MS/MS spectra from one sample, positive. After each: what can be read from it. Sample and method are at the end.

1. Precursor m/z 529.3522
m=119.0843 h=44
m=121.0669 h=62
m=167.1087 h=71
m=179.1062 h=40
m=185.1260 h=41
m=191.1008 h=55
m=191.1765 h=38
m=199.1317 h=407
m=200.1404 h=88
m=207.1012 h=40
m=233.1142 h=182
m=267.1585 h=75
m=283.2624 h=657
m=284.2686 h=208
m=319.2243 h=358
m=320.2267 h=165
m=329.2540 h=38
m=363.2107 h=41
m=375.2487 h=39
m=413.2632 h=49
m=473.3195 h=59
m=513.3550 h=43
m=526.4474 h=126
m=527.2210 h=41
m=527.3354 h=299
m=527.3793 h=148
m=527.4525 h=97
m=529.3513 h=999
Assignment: Best ion formula, uncertain: C30H50NaO6+. A better scan would help confirm this. Confidence 0.72. It comes off at 515 s.
Peak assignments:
  179.1062 = C11H15O2+
  207.1012 = C12H15O3+
  233.1142 = C12H18NaO3+
  283.2624 = C18H35O2+
  319.2243 = C18H32NaO3+
  375.2487 = C21H36NaO4+
  413.2632 = C24H38NaO4+
  529.3513 = precursor

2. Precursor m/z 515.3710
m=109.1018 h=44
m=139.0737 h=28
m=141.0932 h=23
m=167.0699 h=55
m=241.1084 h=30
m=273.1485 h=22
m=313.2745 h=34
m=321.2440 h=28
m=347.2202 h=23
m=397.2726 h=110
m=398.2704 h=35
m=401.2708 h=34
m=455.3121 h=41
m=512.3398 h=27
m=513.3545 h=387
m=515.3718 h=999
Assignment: Small ions: 109.1018 C8H13+. Candidate ion formulas, none certain: C27H51N2O7+ 0.10. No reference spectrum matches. It comes off at 520 s.

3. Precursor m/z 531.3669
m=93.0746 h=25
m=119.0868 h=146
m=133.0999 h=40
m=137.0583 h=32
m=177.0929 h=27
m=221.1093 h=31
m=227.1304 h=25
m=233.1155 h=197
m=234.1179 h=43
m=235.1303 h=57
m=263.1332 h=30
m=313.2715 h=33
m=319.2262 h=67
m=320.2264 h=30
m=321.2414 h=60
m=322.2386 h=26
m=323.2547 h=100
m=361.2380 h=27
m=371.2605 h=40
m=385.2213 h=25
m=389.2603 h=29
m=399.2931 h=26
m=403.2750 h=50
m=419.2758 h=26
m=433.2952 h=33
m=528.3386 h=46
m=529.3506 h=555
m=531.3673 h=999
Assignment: Ion C30H52NaO6+, likely [M+Na]+ of C30H52O6; structure open. Confidence 0.92. It comes off at 524 s.
Peak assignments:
  119.0868 = C9H11+
  137.0583 = C6H10NaO2+
  235.1303 = C12H20NaO3+
  313.2715 = C19H37O3+
  323.2547 = C18H36NaO3+
  419.2758 = C23H40NaO5+
  531.3673 = precursor

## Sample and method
Species: Homo sapiens
Acquired on: maXis
Study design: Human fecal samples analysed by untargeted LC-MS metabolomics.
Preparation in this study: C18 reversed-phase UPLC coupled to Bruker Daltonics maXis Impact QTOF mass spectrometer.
Material: feces
Method: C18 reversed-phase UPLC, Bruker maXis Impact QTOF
Study: ONR - Human- QTOF
